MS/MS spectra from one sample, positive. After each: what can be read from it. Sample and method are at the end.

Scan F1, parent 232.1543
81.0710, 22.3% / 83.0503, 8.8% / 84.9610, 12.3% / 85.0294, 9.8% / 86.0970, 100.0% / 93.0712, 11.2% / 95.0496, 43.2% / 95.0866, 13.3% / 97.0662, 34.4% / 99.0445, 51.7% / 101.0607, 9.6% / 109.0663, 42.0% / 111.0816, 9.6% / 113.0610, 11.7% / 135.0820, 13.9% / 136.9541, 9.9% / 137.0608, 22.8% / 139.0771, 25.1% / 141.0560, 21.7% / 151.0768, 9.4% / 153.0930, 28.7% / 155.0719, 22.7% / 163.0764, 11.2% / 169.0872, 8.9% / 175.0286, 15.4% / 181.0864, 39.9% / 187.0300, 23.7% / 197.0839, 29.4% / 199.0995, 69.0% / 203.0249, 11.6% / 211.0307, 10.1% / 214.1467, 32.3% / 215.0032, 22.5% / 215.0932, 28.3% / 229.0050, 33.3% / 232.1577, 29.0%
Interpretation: Best ion formula, uncertain: C11H22NO4+. Some main peaks are unassigned, so the spectrum may be mixed. RT = 0.9 min

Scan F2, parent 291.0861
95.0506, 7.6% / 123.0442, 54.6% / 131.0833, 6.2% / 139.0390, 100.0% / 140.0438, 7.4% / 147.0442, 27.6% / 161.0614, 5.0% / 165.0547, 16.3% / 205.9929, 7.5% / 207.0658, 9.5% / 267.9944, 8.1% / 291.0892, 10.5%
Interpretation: [M+H]+ of C15H14O6; best candidate, uncertain: epicatechin, Oc1cc(O)c2c(c1)OC(c1ccc(O)c(O)c1)C(O)C2. RT = 0.9 min.
Chance of each structure for C15H14O6 [M+H]+: 51% epicatechin, Oc1cc(O)c2c(c1)OC(c1ccc(O)c(O)c1)C(O)C2 | 3% Oc1cc(O)c(CC2OC2c2ccc(O)c(O)c2)c(O)c1 | 46% none of these
Annotated peaks: 291.0892 precursor | 207.0658 C11H11O4+ (loss of C4H4O2) | 165.0547 C9H9O3+ | 147.0442 C9H7O2+ | 139.0390 C7H7O3+ | 123.0442 C7H7O2+

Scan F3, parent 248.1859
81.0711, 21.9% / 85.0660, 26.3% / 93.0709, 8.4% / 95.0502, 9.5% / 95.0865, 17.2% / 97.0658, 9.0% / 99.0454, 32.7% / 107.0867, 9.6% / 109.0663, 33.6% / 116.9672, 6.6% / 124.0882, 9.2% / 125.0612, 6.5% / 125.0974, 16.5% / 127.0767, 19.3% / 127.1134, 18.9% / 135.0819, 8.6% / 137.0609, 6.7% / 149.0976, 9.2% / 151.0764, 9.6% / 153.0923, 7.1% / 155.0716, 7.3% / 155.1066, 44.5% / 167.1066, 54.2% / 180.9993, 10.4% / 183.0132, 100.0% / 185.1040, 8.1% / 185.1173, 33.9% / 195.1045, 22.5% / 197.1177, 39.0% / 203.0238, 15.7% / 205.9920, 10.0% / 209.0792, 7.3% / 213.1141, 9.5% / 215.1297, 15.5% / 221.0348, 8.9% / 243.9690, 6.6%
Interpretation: Ion C12H26NO4+, likely [M+NH4]+ of C12H22O4; structure open. RT = 0.9 min

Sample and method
Listed for the study as a whole: Homo sapiens, environmental samples
Acquired on: Orbitrap (Q-Exactive)
Preparation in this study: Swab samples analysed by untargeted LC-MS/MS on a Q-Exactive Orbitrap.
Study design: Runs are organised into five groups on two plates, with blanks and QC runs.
Run details: material: swab
